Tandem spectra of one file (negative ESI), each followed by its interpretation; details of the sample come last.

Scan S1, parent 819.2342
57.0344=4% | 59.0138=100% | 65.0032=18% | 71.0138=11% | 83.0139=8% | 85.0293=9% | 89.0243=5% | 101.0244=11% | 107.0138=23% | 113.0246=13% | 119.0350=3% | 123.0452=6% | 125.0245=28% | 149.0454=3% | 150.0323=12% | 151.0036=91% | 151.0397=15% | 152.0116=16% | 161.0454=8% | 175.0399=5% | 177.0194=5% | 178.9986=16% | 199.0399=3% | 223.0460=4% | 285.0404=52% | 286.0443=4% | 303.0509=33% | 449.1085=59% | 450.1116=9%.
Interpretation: Best ion formula, uncertain: C38H43O20-. Collision energy 27.5.
Peaks:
449.1085: C21H21O11-
303.0509: C15H11O7-
285.0404: C15H9O6-
223.0460: C7H11O8-
177.0194: C9H5O4-
175.0399: C10H7O3-
161.0454: C6H9O5-
152.0116: C7H4O4-•
151.0397: C8H7O3-
150.0323: C8H6O3-•
125.0245: C6H5O3-
123.0452: C7H7O2-
113.0246: C5H5O3-
101.0244: C4H5O3-
89.0243: C3H5O3-
85.0293: C4H5O2-
83.0139: C4H3O2-
71.0138: C3H3O2-
65.0032: C4HO-
59.0138: C2H3O2-

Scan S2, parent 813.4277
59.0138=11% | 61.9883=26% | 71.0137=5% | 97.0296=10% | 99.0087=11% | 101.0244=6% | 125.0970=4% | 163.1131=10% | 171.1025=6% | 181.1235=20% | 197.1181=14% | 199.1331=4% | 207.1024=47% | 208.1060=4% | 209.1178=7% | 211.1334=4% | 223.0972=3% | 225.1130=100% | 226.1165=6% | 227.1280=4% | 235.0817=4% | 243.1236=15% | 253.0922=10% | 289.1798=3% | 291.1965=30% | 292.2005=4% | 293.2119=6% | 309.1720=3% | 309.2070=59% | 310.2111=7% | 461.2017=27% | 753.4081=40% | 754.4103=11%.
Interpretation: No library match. No confident formula. Neutral losses: C2H4O2 to 753.4081. Small ions: 163.1131 C11H15O-, 101.0244 C4H5O3-, 99.0087 C4H3O3-, 97.0296 C5H5O2-, 71.0137 C3H3O2-, 59.0138 C2H3O2-. Collision energy 27.5.

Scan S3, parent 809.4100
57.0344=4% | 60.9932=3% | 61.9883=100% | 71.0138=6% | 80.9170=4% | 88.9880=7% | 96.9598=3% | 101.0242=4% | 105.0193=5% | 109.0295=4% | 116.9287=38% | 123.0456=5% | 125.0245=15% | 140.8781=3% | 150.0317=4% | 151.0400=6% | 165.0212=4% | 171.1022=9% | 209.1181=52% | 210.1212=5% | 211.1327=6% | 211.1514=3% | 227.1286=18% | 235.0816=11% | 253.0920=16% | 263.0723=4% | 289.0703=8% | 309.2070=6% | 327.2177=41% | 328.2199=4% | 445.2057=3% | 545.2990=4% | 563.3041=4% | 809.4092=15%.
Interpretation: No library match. No confident formula. Small ions: 125.0245 C6H5O3-, 105.0193 C3H5O4-, 71.0138 C3H3O2-. Collision energy 27.5.

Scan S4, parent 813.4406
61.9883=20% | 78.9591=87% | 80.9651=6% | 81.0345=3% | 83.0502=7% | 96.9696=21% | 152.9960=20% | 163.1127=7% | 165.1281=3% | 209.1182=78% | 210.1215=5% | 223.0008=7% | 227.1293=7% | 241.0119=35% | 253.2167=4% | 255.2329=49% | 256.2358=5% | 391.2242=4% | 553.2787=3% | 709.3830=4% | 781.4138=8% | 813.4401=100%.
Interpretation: Best ion formula, uncertain: C38H70O16P-. Collision energy 27.5.
Peaks:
813.4401: C38H70O16P- precursor
781.4138: C37H66O15P-
709.3830: C37H57O13-
255.2329: C16H31O2-
253.2167: C16H29O2-
241.0119: C6H10O8P-
227.1293: C12H19O4-
223.0008: C6H8O7P-
209.1182: C12H17O3-
163.1127: C11H15O-
152.9960: C3H6O5P-
96.9696: H2O4P-
83.0502: C5H7O-
78.9591: O3P-

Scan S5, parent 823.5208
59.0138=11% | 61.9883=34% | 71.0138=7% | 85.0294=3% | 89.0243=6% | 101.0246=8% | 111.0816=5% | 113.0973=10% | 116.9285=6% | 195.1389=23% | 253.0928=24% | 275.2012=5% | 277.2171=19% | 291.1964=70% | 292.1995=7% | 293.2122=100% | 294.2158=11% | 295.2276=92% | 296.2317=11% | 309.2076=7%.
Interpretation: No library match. No confident formula. Small ions: 113.0973 C7H13O-, 111.0816 C7H11O-, 101.0246 C4H5O3-, 89.0243 C3H5O3-, 71.0138 C3H3O2-, 59.0138 C2H3O2-. Collision energy 27.5.

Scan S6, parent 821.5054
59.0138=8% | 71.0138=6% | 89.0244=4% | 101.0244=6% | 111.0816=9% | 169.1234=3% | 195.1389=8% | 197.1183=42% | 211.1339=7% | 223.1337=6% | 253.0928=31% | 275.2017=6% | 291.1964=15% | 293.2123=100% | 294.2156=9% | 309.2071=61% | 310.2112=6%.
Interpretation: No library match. No confident formula. Small ions: 111.0816 C7H11O-, 101.0244 C4H5O3-, 71.0138 C3H3O2-, 59.0138 C2H3O2-. Collision energy 27.5.

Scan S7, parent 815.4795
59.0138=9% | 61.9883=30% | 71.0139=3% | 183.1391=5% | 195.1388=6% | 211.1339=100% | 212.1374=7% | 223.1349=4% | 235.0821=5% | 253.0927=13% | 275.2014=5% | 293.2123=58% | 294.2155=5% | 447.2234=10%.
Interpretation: Best ion formula, uncertain: C42H71O15-. Collision energy 27.5.
Peaks:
447.2234: C21H35O10-
293.2123: C18H29O3-
275.2014: C18H27O2-
253.0927: C9H17O8-
235.0821: C9H15O7-
211.1339: C12H19O3-
195.1388: C12H19O2-
183.1391: C11H19O2-
59.0138: C2H3O2-

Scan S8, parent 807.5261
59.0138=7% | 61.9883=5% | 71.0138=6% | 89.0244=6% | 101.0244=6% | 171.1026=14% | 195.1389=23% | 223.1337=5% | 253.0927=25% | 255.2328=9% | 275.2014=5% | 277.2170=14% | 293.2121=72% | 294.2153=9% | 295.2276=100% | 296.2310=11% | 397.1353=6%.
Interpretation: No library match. No confident formula. Small ions: 171.1026 C9H15O3-, 101.0244 C4H5O3-, 89.0244 C3H5O3-, 71.0138 C3H3O2-, 59.0138 C2H3O2-. Collision energy 27.5.

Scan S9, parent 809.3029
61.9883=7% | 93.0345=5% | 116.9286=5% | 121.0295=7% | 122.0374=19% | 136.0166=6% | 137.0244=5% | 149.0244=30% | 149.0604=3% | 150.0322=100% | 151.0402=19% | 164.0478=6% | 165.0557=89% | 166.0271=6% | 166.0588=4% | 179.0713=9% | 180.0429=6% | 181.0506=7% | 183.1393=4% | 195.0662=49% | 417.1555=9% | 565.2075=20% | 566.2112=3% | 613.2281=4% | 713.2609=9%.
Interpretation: Tentatively COc1cc(C(O)C(CO)Oc2c(OC)cc(C3OCC4C(c5cc(OC)c(OC(CO)C(O)c6ccc(O)c(OC)c6)c(OC)c5)OCC34)cc2OC)ccc1O or a related isomer (C42H50O16, [M-H]-). Collision energy 27.5.
Possible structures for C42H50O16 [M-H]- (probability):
COc1cc(C(O)C(CO)Oc2c(OC)cc(C3OCC4C(c5cc(OC)c(OC(CO)C(O)c6ccc(O)c(OC)c6)c(OC)c5)OCC34)cc2OC)ccc1O (0.17)
COc1cc(C(O)C(CO)Oc2ccc(C(O)C(CO)Oc3c(OC)cc(C4OCC5C(c6cc(OC)c(O)c(OC)c6)OCC45)cc3OC)cc2OC)ccc1O (0.08)
COc1cc(C(O)C(CO)Oc2c(OC)cc(C3OCC4C(c5cc(OC)c(OC(CO)C(O)c6cccc(O)c6OC)c(OC)c5)OCC34)cc2OC)ccc1O (0.03)
something else (0.72)
Peaks:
713.2609: C40H41O12-
565.2075: C31H33O10-
417.1555: C22H25O8-
195.0662: C10H11O4-
183.1393: C11H19O2-
181.0506: C9H9O4-
179.0713: C10H11O3-
165.0557: C9H9O3-
151.0402: C8H7O3-
150.0322: C8H6O3-•
149.0244: C8H5O3-
137.0244: C7H5O3-
122.0374: C7H6O2-•
121.0295: C7H5O2-
93.0345: C6H5O-

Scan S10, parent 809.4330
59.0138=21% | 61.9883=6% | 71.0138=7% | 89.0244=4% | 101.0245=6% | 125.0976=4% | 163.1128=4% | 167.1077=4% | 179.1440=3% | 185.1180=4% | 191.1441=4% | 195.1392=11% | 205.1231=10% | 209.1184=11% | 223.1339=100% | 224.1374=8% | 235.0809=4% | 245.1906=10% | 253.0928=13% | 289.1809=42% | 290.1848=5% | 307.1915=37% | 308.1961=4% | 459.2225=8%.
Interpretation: Best ion formula, uncertain: C42H65O15-. Collision energy 27.5.
Peaks:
307.1915: C18H27O4-
289.1809: C18H25O3-
253.0928: C9H17O8-
245.1906: C17H25O-
223.1339: C13H19O3-
209.1184: C12H17O3-
205.1231: C13H17O2-
195.1392: C12H19O2-
191.1441: C13H19O-
185.1180: C10H17O3-
125.0976: C8H13O-
101.0245: C4H5O3-
89.0244: C3H5O3-
71.0138: C3H3O2-
59.0138: C2H3O2-

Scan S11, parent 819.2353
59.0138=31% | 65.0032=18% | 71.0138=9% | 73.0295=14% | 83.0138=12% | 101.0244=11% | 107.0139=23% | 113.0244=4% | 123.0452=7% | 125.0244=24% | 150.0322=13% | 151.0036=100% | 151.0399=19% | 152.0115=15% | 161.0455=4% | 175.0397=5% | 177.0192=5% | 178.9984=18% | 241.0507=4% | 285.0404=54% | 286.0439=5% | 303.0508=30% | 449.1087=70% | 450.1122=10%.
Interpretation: Best ion formula, uncertain: C38H43O20-. Collision energy 27.5.
Peaks:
449.1087: C21H21O11-
303.0508: C15H11O7-
285.0404: C15H9O6-
177.0192: C9H5O4-
175.0397: C10H7O3-
152.0115: C7H4O4-•
151.0399: C8H7O3-
150.0322: C8H6O3-•
125.0244: C6H5O3-
123.0452: C7H7O2-
113.0244: C5H5O3-
101.0244: C4H5O3-
83.0138: C4H3O2-
73.0295: C3H5O2-
71.0138: C3H3O2-
65.0032: C4HO-
59.0138: C2H3O2-

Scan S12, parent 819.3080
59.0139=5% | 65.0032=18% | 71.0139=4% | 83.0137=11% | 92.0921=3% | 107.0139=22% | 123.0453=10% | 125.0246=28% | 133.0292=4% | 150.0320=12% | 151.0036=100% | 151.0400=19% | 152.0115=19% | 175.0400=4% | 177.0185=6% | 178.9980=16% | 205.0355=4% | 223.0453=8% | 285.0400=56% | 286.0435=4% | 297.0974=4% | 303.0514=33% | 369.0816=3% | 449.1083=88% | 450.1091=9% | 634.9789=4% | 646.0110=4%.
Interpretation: Best ion formula, uncertain: C40H51O18-. Collision energy 27.5.
Peaks:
449.1083: C21H21O11-
303.0514: C15H11O7-
285.0400: C15H9O6-
223.0453: C7H11O8-
152.0115: C7H4O4-•
151.0400: C8H7O3-
150.0320: C8H6O3-•
125.0246: C6H5O3-
123.0453: C7H7O2-
83.0137: C4H3O2-
65.0032: C4HO-
59.0139: C2H3O2-

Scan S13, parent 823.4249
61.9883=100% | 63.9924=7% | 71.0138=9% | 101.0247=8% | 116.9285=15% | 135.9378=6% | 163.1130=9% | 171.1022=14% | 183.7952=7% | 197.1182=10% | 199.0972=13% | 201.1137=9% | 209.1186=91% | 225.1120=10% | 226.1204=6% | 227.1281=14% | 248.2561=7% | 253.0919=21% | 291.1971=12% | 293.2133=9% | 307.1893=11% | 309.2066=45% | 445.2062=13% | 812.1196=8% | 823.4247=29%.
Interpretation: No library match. No confident formula. Small ions: 163.1130 C11H15O-, 101.0247 C4H5O3-, 71.0138 C3H3O2-. Collision energy 27.5.

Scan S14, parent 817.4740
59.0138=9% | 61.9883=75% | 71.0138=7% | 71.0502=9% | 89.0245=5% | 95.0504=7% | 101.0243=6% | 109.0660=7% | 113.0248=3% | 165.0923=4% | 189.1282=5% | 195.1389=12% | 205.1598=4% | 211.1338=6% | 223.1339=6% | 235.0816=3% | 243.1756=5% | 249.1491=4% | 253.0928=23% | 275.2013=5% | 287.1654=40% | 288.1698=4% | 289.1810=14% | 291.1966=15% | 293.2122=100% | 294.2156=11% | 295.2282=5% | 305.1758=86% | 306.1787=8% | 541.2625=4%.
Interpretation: Best ion formula, uncertain: C45H69O13-. Collision energy 27.5.
Peaks:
305.1758: C18H25O4-
295.2282: C18H31O3-
293.2122: C18H29O3-
291.1966: C18H27O3-
289.1810: C18H25O3-
287.1654: C18H23O3-
275.2013: C18H27O2-
253.0928: C9H17O8-
249.1491: C15H21O3-
243.1756: C17H23O-
223.1339: C13H19O3-
211.1338: C12H19O3-
195.1389: C12H19O2-
189.1282: C13H17O-
165.0923: C10H13O2-
109.0660: C7H9O-
101.0243: C4H5O3-
95.0504: C6H7O-
89.0245: C3H5O3-
71.0502: C4H7O-
71.0138: C3H3O2-
59.0138: C2H3O2-

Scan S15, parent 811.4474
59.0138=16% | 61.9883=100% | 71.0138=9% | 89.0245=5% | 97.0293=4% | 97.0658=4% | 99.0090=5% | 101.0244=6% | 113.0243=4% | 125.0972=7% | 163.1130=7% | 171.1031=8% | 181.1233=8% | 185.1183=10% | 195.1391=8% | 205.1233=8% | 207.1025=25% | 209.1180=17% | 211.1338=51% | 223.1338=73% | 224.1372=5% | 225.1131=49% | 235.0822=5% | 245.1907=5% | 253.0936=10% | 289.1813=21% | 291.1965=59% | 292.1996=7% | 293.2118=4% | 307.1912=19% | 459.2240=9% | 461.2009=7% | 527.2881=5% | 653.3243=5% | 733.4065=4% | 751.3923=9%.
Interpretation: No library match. No confident formula. Small ions: 171.1031 C9H15O3-, 163.1130 C11H15O-, 125.0972 C8H13O-, 101.0244 C4H5O3-, 99.0090 C4H3O3-, 71.0138 C3H3O2-, 59.0138 C2H3O2-. Collision energy 27.5.

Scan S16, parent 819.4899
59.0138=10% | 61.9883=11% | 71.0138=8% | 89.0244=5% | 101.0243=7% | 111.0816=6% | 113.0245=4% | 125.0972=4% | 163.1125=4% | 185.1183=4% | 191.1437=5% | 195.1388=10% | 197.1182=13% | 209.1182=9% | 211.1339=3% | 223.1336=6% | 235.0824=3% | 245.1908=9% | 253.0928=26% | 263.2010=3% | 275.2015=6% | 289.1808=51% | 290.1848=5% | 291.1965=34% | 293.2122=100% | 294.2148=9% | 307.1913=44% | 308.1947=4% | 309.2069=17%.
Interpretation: Best ion formula, uncertain: C45H71O13-. Collision energy 27.5.
Peaks:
309.2069: C18H29O4-
307.1913: C18H27O4-
293.2122: C18H29O3-
291.1965: C18H27O3-
289.1808: C18H25O3-
275.2015: C18H27O2-
253.0928: C9H17O8-
245.1908: C17H25O-
223.1336: C13H19O3-
209.1182: C12H17O3-
197.1182: C11H17O3-
195.1388: C12H19O2-
191.1437: C13H19O-
163.1125: C11H15O-
111.0816: C7H11O-
101.0243: C4H5O3-
89.0244: C3H5O3-
71.0138: C3H3O2-
59.0138: C2H3O2-

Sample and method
Source given for the study: Saraca dives
Instrument: Q Exactive
Title: Reference metabolome of Saraca dives, several tissues, redundant spectra removed
